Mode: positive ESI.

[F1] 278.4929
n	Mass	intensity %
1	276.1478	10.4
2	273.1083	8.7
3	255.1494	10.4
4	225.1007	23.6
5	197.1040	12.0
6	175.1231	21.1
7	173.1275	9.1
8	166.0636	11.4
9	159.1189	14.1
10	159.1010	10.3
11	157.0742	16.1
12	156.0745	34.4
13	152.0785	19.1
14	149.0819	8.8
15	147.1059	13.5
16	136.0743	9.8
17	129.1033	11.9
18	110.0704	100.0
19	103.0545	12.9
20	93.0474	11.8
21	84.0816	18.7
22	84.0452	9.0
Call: Not annotated. Retention 2.7 min.

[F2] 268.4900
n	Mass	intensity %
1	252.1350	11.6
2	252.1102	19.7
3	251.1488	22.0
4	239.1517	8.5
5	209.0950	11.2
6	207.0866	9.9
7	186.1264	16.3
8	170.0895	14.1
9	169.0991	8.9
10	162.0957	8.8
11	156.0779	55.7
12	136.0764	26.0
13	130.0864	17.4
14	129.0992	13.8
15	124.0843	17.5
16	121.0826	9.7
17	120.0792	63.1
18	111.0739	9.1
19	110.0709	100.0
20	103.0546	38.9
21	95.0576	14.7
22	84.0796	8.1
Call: No annotation. Retention 2.7 min.

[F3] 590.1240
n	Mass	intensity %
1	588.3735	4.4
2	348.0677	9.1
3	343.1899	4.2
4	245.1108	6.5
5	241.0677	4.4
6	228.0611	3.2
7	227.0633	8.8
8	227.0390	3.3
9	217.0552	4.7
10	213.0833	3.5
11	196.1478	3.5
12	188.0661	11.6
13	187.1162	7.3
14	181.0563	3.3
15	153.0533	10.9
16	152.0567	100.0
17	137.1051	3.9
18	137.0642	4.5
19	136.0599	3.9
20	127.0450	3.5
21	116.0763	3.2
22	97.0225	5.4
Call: [M+H]+ of C19H24N7O13P; a weak lead is Nc1nc2c(ncn2C2OC(CO)C(OP(=O)(O)OCC3OC(n4ccc(=O)[nH]c4=O)C(O)C3O)C2O)c(=O)[nH]1 or something close to it. Likely class: Purine nucleotides. (p = 0.50). Retention 2.3 min.
Candidates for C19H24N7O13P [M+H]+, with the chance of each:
- Nc1nc2c(ncn2C2OC(CO)C(OP(=O)(O)OCC3OC(n4ccc(=O)[nH]c4=O)C(O)C3O)C2O)c(=O)[nH]1, p=0.23
- N=c1nc(O)c2ncn(C3OC(COP(=O)(O)OC4C(O)C(CO)OC4n4ccc(O)nc4=O)C(O)C3O)c2[nH]1, p=0.15
- Nc1nc2c(ncn2C2OC(COP(=O)(O)OC3C(CO)OC(n4ccc(=O)[nH]c4=O)C3O)C(O)C2O)c(=O)[nH]1, p=0.11
- Nc1nc2c(ncn2C2OC(CO)C(OP(=O)(O)OC3C(O)C(CO)OC3n3ccc(=O)[nH]c3=O)C2O)c(=O)[nH]1, p=0.04
- Nc1nc2c(ncn2C2OC(CO)C(OP(=O)(O)OC3C(CO)OC(n4ccc(=O)[nH]c4=O)C3O)C2O)c(=O)[nH]1, p=0.04
- none of these, p=0.43
Peaks:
- 152.0567: C5H6N5O+
- 188.0661: C6H10N3O4+

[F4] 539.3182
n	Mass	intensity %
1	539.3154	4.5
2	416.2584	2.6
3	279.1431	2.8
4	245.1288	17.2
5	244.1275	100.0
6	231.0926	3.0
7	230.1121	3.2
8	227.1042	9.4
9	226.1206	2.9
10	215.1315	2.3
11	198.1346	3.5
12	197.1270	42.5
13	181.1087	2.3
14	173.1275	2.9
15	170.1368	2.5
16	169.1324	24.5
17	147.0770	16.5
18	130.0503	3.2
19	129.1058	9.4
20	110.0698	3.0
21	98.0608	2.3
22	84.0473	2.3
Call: [M+H]+ of C25H42N6O7; a weak lead is CC(C)C(N)C(=O)N1CCCC1C(=O)NC(C(=O)N1CCCC1C(=O)NC(CCC(N)=O)C(=O)O)C(C)C or something close to it. (p = 0.58). Retention 2.8 min.
Candidates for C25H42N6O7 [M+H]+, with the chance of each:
- CC(C)C(N)C(=O)N1CCCC1C(=O)NC(C(=O)N1CCCC1C(=O)NC(CCC(N)=O)C(=O)O)C(C)C, p=0.58
- none of these, p=0.42
Peaks:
- 169.1324: C9H17N2O+
- 197.1270: C10H17N2O2+
- 227.1042: C11H11N6+
- 244.1275: C10H18N3O4+
- 539.3154: precursor

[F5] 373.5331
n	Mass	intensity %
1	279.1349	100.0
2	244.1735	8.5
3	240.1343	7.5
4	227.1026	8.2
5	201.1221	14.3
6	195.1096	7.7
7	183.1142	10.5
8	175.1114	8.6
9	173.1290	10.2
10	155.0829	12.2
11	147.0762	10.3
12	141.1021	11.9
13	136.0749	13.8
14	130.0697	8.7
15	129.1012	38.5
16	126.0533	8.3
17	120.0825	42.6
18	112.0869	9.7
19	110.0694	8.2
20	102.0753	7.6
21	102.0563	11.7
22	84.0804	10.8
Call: Low-mass fragments fit 141.1021 C7H13N2O+, 84.0804 C5H10N+. Retention 2.7 min.

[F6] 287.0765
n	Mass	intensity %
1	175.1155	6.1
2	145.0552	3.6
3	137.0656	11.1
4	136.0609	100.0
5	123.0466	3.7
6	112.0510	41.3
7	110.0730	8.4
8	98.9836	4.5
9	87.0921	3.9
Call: Candidate ion formulas, none certain: C13H11N4O4+ 0.28. Retention 1.4 min.

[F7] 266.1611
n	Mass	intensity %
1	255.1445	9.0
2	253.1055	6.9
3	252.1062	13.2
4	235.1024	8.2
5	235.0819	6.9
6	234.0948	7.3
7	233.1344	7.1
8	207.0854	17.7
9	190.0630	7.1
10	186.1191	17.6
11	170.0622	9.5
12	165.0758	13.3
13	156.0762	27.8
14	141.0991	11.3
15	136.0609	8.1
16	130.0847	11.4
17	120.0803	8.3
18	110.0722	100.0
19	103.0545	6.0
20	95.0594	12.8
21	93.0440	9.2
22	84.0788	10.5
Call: Candidate ion formulas, none certain: C12H20N5O2+ 0.09. Low-mass fragments fit 120.0803 C8H10N+, 103.0545 C8H7+, 95.0594 C5H7N2+, 93.0440 C5H5N2+. Retention 2.5 min.

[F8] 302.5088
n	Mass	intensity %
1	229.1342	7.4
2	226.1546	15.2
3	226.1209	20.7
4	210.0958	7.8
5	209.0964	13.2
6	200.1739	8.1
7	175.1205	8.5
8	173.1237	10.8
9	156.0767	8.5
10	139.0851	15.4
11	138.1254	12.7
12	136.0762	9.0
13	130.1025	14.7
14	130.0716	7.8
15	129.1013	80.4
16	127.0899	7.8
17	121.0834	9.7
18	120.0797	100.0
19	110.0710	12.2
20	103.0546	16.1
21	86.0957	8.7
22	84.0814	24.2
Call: Low-mass fragments fit 86.0957 C5H12N+, 84.0814 C5H10N+. Often a marker: 84.0814 (lysine or pipecolate immonium); isomers are possible. Retention 2.8 min.

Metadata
Source: Mus musculus
Mass spectrometer: maXis
Method: C18 reverse phase, ESI positive, maXis Impact HD
Treatment: gavage of Tyrosocholic acid
Background: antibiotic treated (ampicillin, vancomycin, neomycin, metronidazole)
Extract: methanol-water (7:3)
Material: stomach
Health: healthy
Data set: Antibiotic Mice All Tissue
